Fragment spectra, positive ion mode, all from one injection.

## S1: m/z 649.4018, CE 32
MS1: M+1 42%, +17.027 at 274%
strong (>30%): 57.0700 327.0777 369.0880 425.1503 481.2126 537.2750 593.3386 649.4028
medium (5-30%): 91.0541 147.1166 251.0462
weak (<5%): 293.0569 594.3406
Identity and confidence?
Best ion formula, uncertain: C40H58O5P+. This ion alone may not settle the call. Estimated probability 0.67. Retention time: 7.9 min.
Peak assignments: 649.4028: C40H58O5P+ (precursor); 593.3386: C36H50O5P+ (loss of C4H8); 537.2750: C32H42O5P+ (loss of C8H16); 481.2126: C28H34O5P+ (loss of C12H24); 425.1503: C24H26O5P+; 369.0880: C20H18O5P+; 293.0569: C14H14O5P+; 251.0462: C12H12O4P+; 147.1166: C11H15+; 91.0541: C7H7+; 57.0700: C4H9+

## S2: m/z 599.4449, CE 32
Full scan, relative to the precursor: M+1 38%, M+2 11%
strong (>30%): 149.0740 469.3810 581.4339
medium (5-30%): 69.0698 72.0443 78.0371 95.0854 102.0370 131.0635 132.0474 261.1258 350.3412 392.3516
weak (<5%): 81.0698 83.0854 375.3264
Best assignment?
Likely formula C33H62N2O5S ([M+H]+, ion C33H63N2O5S+). Likely class: Fatty Acyls. Estimated probability 0.89. Retention time: 7.8 min.
Structure candidates for C33H62N2O5S [M+H]+, most likely first: 19% CCCCCCCCC=CCCCCCCCCCCCC(=O)SCCNC(=O)CCNC(=O)C(O)C(C)(C)CO (in silico); 81% not listed
Peak assignments: 581.4339: C33H61N2O4S+ (loss of H2O); 392.3516: C25H46NO2+; 350.3412: C23H44NO+; 149.0740: C5H13N2OS+; 132.0474: C5H10NOS+; 131.0635: C5H11N2S+; 102.0370: C4H8NS+; 95.0854: C7H11+; 83.0854: C6H11+; 81.0698: C6H9+; 78.0371: C2H8NS+; 72.0443: C3H6NO+; 69.0698: C5H9+

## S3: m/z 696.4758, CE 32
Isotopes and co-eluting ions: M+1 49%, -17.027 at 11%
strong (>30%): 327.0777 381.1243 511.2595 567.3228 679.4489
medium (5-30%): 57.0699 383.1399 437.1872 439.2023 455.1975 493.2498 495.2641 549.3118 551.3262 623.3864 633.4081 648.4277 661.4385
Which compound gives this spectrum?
Best ion formula, uncertain: C42H67NO5P+. Estimated probability 0.62. Retention time: 7.9 min.
Peak assignments: 679.4489: C42H64O5P+ (loss of NH3); 661.4385: C42H62O4P+ (loss of H2O + NH3); 633.4081: C40H58O4P+ (loss of C2H9NO); 623.3864: C38H56O5P+ (loss of C4H11N); 567.3228: C34H48O5P+ (loss of C8H19N); 551.3262: C34H48O4P+ (loss of C8H19NO); 511.2595: C30H40O5P+ (loss of C12H27N); 495.2641: C30H40O4P+; 455.1975: C26H32O5P+; 439.2023: C26H32O4P+; 383.1399: C22H24O4P+; 57.0699: C4H9+

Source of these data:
Organism: Mus musculus
Acquired on: Thermo Q Exactive HF hybrid Orbitrap
Medium: standard chow diet
Material: liver
Study: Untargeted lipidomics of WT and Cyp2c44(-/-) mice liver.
